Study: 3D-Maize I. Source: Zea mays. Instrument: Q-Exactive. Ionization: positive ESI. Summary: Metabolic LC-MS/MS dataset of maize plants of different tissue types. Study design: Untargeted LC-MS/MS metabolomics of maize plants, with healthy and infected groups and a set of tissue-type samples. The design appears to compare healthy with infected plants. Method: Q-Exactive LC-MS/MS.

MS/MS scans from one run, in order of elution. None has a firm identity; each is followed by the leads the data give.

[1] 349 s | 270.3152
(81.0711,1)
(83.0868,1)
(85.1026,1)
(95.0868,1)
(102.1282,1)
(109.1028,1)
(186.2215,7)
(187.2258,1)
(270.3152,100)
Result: Ion formula C18H40N+; adduct and structure open. Class: Organonitrogen compounds. A better scan would help confirm this. Confidence 0.98.
Annotated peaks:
102.1282 C6H16N+
186.2215 C12H28N+ (C6H12 lost)
270.3152 C18H40N+ precursor

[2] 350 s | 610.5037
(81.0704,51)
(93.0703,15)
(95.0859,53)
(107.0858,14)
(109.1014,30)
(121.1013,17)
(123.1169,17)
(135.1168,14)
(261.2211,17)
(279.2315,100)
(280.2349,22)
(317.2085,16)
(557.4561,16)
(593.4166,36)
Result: Likely formula C36H64O6 ([M+NH4]+, ion C36H68NO6+). Confidence 0.82.
Annotated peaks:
81.0704 C6H9+
93.0703 C7H9+
95.0859 C7H11+
107.0858 C8H11+
109.1014 C8H13+
121.1013 C9H13+
123.1169 C9H15+
135.1168 C10H15+
261.2211 C18H29O+
557.4561 C36H61O4+ (2 H2O + NH3 lost)

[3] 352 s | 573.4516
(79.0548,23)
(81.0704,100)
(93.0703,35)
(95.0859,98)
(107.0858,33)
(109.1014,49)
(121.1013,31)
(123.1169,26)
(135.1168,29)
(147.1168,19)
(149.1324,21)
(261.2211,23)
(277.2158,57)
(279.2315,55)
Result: Best ion formula, uncertain: C36H61O5+. Confidence 0.55.
Annotated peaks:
79.0548 C6H7+
81.0704 C6H9+
93.0703 C7H9+
95.0859 C7H11+
107.0858 C8H11+
109.1014 C8H13+
121.1013 C9H13+
123.1169 C9H15+
135.1168 C10H15+
147.1168 C11H15+
149.1324 C11H17+
261.2211 C18H29O+

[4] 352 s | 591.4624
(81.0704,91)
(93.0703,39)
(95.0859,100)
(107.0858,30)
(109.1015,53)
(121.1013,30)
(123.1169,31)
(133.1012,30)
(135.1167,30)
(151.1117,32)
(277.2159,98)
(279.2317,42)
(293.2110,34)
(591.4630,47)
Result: Best ion formula, uncertain: C36H63O6+. Confidence 0.56.
Chance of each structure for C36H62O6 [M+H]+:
CCCCCC1OC1CC=CCCCCCCCC(=O)OOC(=O)CCCCCCCC=CCC1OC1CCCCC (in silico): 0.06
CCCCC=CCCC=CCCCCCCCC(=O)OOOOC(=O)CCCCCCCC=CCCC=CCCCC: 0.05
something else: 0.89
Annotated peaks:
81.0704 C6H9+
93.0703 C7H9+
95.0859 C7H11+
107.0858 C8H11+
109.1015 C8H13+
121.1013 C9H13+
123.1169 C9H15+
133.1012 C10H13+
135.1167 C10H15+
151.1117 C10H15O+
277.2159 C18H29O2+
279.2317 C18H31O2+
293.2110 C18H29O3+
591.4630 C36H63O6+ precursor

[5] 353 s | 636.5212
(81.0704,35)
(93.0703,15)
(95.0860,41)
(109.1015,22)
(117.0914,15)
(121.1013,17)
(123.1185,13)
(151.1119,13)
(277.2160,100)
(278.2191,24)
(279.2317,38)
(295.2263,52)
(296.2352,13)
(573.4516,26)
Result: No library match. No formula scored well. Fragments with one fitting formula: 151.1119 C10H15O+, 121.1013 C9H13+, 117.0914 C6H13O2+, 109.1015 C8H13+, 95.0860 C7H11+, 93.0703 C7H9+, 81.0704 C6H9+.

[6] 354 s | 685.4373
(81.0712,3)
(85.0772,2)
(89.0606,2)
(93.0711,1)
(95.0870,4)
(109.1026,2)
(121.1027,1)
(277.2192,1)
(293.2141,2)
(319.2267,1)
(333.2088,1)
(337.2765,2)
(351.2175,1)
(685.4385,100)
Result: Best ion formula, uncertain: C42H63NaO4P+. Another ion of the same compound would help confirm this.

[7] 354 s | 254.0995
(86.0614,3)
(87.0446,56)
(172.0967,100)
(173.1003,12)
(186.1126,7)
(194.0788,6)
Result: [M+Na]+ of C10H17NO5; best candidate, uncertain: 2-[acetyl(2-acetyloxyethyl)amino]ethyl acetate, CC(=O)OCCN(CCOC(C)=O)C(C)=O. Confidence 0.65.
Chance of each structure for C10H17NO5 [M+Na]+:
2-[acetyl(2-acetyloxyethyl)amino]ethyl acetate, CC(=O)OCCN(CCOC(C)=O)C(C)=O: 0.65
something else: 0.35
Annotated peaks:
87.0446 C4H7O2+
172.0967 C8H14NO3+ (C2H3NaO2 lost)
186.1126 C9H16NO3+ (CHNaO2 lost)
194.0788 C8H13NNaO3+ (C2H4O2 lost)

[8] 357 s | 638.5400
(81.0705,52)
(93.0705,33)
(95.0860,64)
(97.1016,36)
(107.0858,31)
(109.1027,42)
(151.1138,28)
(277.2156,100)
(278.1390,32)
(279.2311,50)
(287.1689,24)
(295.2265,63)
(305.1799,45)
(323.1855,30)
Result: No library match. No formula scored well. Fragments with one fitting formula: 107.0858 C8H11+, 97.1016 C7H13+, 95.0860 C7H11+, 93.0705 C7H9+, 81.0705 C6H9+.

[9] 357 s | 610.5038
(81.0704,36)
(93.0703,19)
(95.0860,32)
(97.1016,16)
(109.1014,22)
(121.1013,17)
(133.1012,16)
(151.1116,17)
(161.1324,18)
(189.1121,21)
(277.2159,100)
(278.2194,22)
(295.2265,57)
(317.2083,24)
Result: Likely formula C36H64O6 ([M+NH4]+, ion C36H68NO6+). Confidence 0.75.
Annotated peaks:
81.0704 C6H9+
93.0703 C7H9+
95.0860 C7H11+
97.1016 C7H13+
109.1014 C8H13+
121.1013 C9H13+
133.1012 C10H13+
151.1116 C10H15O+
161.1324 C12H17+
189.1121 C9H17O4+
277.2159 C18H29O2+
295.2265 C18H31O3+

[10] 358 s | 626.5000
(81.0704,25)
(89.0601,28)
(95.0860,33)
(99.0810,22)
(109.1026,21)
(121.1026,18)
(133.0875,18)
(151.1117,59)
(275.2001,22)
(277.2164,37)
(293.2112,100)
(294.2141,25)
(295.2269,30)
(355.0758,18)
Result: Best ion formula, uncertain: C36H68NO7+. Another ion of the same compound would help confirm this. Confidence 0.52.
Annotated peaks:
81.0704 C6H9+
95.0860 C7H11+
99.0810 C6H11O+
151.1117 C10H15O+
277.2164 C18H29O2+
293.2112 C18H29O3+
295.2269 C18H31O3+

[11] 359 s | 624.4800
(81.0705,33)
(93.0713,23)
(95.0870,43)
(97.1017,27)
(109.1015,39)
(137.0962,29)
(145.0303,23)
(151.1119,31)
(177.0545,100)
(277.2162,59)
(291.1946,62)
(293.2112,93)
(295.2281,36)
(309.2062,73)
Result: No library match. No formula scored well. Fragments with one fitting formula: 151.1119 C10H15O+, 137.0962 C9H13O+, 109.1015 C8H13+, 97.1017 C7H13+, 81.0705 C6H9+.

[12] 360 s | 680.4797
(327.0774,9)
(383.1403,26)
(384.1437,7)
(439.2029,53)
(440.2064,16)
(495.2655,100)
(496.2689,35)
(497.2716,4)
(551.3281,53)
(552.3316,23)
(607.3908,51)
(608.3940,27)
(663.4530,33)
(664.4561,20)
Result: Likely Tris(2,4-di-tert-butylphenyl)phosphate, CC(C)(C)c1ccc(OP(=O)(Oc2ccc(C(C)(C)C)cc2C(C)(C)C)Oc2ccc(C(C)(C)C)cc2C(C)(C)C)c(C(C)(C)C)c1 (C42H63O4P, [M+NH4]+). Class: Organic phosphoric acids and derivatives. Confidence 0.86.
Chance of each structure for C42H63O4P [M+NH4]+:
Tris(2,4-di-tert-butylphenyl)phosphate, CC(C)(C)c1ccc(OP(=O)(Oc2ccc(C(C)(C)C)cc2C(C)(C)C)Oc2ccc(C(C)(C)C)cc2C(C)(C)C)c(C(C)(C)C)c1: 0.86
something else: 0.14
Annotated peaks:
383.1403 C22H24O4P+
439.2029 C26H32O4P+
495.2655 C30H40O4P+
551.3281 C34H48O4P+
607.3908 C38H56O4P+ (C4H11N lost)
663.4530 C42H64O4P+ (NH3 lost)

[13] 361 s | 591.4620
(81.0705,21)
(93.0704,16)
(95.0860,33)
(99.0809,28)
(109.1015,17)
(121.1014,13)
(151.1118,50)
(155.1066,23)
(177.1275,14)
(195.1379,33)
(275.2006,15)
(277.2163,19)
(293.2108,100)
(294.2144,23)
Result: Best ion formula, uncertain: C36H63O6+. Confidence 0.56.
Annotated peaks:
81.0705 C6H9+
93.0704 C7H9+
95.0860 C7H11+
99.0809 C6H11O+
109.1015 C8H13+
121.1014 C9H13+
151.1118 C10H15O+
155.1066 C9H15O2+
177.1275 C12H17O+
195.1379 C12H19O2+
275.2006 C18H27O2+
277.2163 C18H29O2+

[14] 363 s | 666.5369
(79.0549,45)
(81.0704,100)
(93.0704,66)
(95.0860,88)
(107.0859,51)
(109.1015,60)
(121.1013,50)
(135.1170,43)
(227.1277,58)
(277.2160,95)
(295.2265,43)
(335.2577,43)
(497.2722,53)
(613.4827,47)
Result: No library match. No formula scored well. Fragments with one fitting formula: 135.1170 C10H15+, 121.1013 C9H13+, 109.1015 C8H13+, 107.0859 C8H11+, 95.0860 C7H11+, 93.0704 C7H9+, 81.0704 C6H9+, 79.0549 C6H7+.

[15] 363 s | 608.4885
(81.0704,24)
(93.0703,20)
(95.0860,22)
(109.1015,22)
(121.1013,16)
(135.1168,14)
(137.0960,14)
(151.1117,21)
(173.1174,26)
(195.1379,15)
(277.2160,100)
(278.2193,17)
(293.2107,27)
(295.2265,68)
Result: Best ion formula, uncertain: C36H66NO6+.
Annotated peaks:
81.0704 C6H9+
93.0703 C7H9+
95.0860 C7H11+
109.1015 C8H13+
121.1013 C9H13+
135.1168 C10H15+
137.0960 C9H13O+
151.1117 C10H15O+
173.1174 C9H17O3+
195.1379 C12H19O2+
277.2160 C18H29O2+
295.2265 C18H31O3+

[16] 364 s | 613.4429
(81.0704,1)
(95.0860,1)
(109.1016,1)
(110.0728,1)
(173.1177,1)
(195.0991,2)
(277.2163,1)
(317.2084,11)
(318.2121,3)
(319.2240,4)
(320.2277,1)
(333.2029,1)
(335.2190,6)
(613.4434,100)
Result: Likely formula C36H62O6 ([M+Na]+, ion C36H62NaO6+). Confidence 0.73.
Annotated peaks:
81.0704 C6H9+
95.0860 C7H11+
109.1016 C8H13+
173.1177 C9H17O3+
195.0991 C9H16NaO3+
277.2163 C18H29O2+
317.2084 C18H30NaO3+
335.2190 C18H32NaO4+
613.4434 C36H62NaO6+ precursor

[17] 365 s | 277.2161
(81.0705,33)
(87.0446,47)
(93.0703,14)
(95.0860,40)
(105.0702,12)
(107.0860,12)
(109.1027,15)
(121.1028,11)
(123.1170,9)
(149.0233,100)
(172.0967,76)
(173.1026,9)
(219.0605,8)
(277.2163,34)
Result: Ion formula C18H29O2+; adduct and structure open. A better scan would help confirm this. Some main peaks are unassigned, so the spectrum may be mixed.

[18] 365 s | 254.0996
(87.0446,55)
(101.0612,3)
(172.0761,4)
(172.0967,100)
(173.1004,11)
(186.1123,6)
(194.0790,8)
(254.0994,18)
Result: [M+Na]+ of C10H17NO5; best candidate, uncertain: 2-[acetyl(2-acetyloxyethyl)amino]ethyl acetate, CC(=O)OCCN(CCOC(C)=O)C(C)=O. Class: Carboxylic acids and derivatives. Confidence 0.65.
Chance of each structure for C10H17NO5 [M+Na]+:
2-[acetyl(2-acetyloxyethyl)amino]ethyl acetate, CC(=O)OCCN(CCOC(C)=O)C(C)=O: 0.65
something else: 0.35
Annotated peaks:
87.0446 C4H7O2+
172.0967 C8H14NO3+ (C2H3NaO2 lost)
186.1123 C9H16NO3+ (CHNaO2 lost)
194.0790 C8H13NNaO3+ (C2H4O2 lost)
254.0994 C10H17NNaO5+ precursor

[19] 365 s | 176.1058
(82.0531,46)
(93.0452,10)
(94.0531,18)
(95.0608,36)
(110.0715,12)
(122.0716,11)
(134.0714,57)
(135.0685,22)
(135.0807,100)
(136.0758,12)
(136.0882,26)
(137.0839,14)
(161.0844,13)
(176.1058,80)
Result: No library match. No formula scored well. Fragments with one fitting formula: 136.0758 C8H10NO+, 135.0807 C9H11O+, 134.0714 C7H8N3+, 122.0716 C6H8N3+, 110.0715 C5H8N3+.

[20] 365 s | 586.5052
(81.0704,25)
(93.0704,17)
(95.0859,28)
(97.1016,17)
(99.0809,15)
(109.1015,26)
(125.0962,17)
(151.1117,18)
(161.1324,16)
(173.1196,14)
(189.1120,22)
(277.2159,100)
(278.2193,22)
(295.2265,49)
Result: Likely formula C34H64O6 ([M+NH4]+, ion C34H68NO6+). Class: Fatty Acyls. Confidence 0.96.
Annotated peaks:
81.0704 C6H9+
93.0704 C7H9+
95.0859 C7H11+
97.1016 C7H13+
99.0809 C6H11O+
109.1015 C8H13+
125.0962 C8H13O+
151.1117 C10H15O+
161.1324 C12H17+
173.1196 C12H15N+•
189.1120 C9H17O4+
295.2265 C18H31O3+

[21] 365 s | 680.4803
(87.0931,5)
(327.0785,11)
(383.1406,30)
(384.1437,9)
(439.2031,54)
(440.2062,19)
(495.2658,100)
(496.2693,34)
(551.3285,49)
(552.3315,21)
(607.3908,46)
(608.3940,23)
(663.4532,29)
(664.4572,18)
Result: Likely Tris(2,4-di-tert-butylphenyl)phosphate, CC(C)(C)c1ccc(OP(=O)(Oc2ccc(C(C)(C)C)cc2C(C)(C)C)Oc2ccc(C(C)(C)C)cc2C(C)(C)C)c(C(C)(C)C)c1 (C42H63O4P, [M+NH4]+). Class: Organic phosphoric acids and derivatives. Confidence 0.85.
Chance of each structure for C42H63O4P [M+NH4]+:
Tris(2,4-di-tert-butylphenyl)phosphate, CC(C)(C)c1ccc(OP(=O)(Oc2ccc(C(C)(C)C)cc2C(C)(C)C)Oc2ccc(C(C)(C)C)cc2C(C)(C)C)c(C(C)(C)C)c1: 0.85
something else: 0.15
Annotated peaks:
327.0785 C18H16O4P+
383.1406 C22H24O4P+
439.2031 C26H32O4P+
495.2658 C30H40O4P+
551.3285 C34H48O4P+
607.3908 C38H56O4P+ (C4H11N lost)
663.4532 C42H64O4P+ (NH3 lost)

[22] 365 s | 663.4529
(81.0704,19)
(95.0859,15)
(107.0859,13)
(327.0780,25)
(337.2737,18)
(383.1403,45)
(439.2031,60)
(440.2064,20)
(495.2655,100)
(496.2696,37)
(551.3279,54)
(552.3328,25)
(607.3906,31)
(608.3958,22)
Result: Likely Tris(2,4-di-tert-butylphenyl)phosphate, CC(C)(C)c1ccc(OP(=O)(Oc2ccc(C(C)(C)C)cc2C(C)(C)C)Oc2ccc(C(C)(C)C)cc2C(C)(C)C)c(C(C)(C)C)c1 (C42H63O4P, [M+H]+). Class: Organic phosphoric acids and derivatives. Confidence 0.79.
Chance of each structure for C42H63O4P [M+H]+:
Tris(2,4-di-tert-butylphenyl)phosphate, CC(C)(C)c1ccc(OP(=O)(Oc2ccc(C(C)(C)C)cc2C(C)(C)C)Oc2ccc(C(C)(C)C)cc2C(C)(C)C)c(C(C)(C)C)c1: 0.79
something else: 0.21
Annotated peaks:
81.0704 C6H9+
95.0859 C7H11+
107.0859 C8H11+
327.0780 C18H16O4P+
383.1403 C22H24O4P+
439.2031 C26H32O4P+
495.2655 C30H40O4P+
551.3279 C34H48O4P+
607.3906 C38H56O4P+ (C4H8 lost)

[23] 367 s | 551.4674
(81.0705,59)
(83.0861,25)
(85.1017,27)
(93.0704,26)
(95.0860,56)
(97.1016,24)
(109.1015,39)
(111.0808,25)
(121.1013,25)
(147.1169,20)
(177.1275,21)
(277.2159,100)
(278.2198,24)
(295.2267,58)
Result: Best ion formula, uncertain: C34H63O5+. Confidence 0.68.
Annotated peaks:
81.0705 C6H9+
83.0861 C6H11+
85.1017 C6H13+
93.0704 C7H9+
95.0860 C7H11+
97.1016 C7H13+
109.1015 C8H13+
111.0808 C7H11O+
121.1013 C9H13+
147.1169 C11H15+
177.1275 C12H17O+
277.2159 C18H29O2+
295.2267 C18H31O3+

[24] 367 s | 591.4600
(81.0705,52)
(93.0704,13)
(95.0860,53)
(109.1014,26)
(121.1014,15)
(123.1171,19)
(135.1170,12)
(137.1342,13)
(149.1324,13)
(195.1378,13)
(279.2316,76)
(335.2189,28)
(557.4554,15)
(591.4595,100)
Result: Best ion formula, uncertain: C34H64NaO6+. Confidence 0.56.
Annotated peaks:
81.0705 C6H9+
93.0704 C7H9+
95.0860 C7H11+
109.1014 C8H13+
121.1014 C9H13+
123.1171 C9H15+
135.1170 C10H15+
149.1324 C11H17+
195.1378 C12H19O2+
279.2316 C18H31O2+
591.4595 C34H64NaO6+ precursor

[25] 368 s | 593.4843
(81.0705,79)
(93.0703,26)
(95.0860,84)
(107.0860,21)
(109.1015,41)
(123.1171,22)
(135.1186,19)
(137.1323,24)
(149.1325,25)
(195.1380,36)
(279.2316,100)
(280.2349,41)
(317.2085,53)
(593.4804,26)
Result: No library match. No formula scored well. Fragments with one fitting formula: 149.1325 C11H17+, 137.1323 C10H17+, 123.1171 C9H15+, 109.1015 C8H13+, 107.0860 C8H11+, 95.0860 C7H11+, 93.0703 C7H9+, 81.0705 C6H9+.

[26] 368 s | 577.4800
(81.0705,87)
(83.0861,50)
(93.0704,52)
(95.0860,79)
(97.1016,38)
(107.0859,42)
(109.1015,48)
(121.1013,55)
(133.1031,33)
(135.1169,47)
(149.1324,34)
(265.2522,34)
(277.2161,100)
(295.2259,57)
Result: Best ion formula, uncertain: C36H65O5+. A better scan would help confirm this. Confidence 0.68.
Annotated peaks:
81.0705 C6H9+
83.0861 C6H11+
93.0704 C7H9+
95.0860 C7H11+
97.1016 C7H13+
107.0859 C8H11+
109.1015 C8H13+
121.1013 C9H13+
135.1169 C10H15+
149.1324 C11H17+
277.2161 C18H29O2+

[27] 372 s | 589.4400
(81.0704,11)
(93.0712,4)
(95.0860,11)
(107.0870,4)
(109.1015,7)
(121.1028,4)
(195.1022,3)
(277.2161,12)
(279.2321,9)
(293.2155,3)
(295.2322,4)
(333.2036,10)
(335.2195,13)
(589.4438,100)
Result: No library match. No formula scored well. Fragments with one fitting formula: 109.1015 C8H13+, 95.0860 C7H11+, 81.0704 C6H9+.

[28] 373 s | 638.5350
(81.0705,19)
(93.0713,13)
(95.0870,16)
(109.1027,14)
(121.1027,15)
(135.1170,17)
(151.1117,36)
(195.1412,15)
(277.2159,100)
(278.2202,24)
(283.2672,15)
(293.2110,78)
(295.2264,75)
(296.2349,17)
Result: Best ion formula, uncertain: C38H72NO6+.
Annotated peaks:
81.0705 C6H9+
135.1170 C10H15+
151.1117 C10H15O+
277.2159 C18H29O2+
293.2110 C18H29O3+

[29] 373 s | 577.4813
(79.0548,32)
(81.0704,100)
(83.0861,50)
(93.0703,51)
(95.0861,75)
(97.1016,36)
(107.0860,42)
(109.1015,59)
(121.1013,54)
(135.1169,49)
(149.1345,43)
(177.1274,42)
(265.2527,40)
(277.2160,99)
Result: Best ion formula, uncertain: C36H65O5+. A better scan would help confirm this. Confidence 0.80.
Annotated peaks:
79.0548 C6H7+
81.0704 C6H9+
83.0861 C6H11+
93.0703 C7H9+
95.0861 C7H11+
97.1016 C7H13+
107.0860 C8H11+
109.1015 C8H13+
121.1013 C9H13+
135.1169 C10H15+
177.1274 C12H17O+
265.2527 C18H33O+
277.2160 C18H29O2+
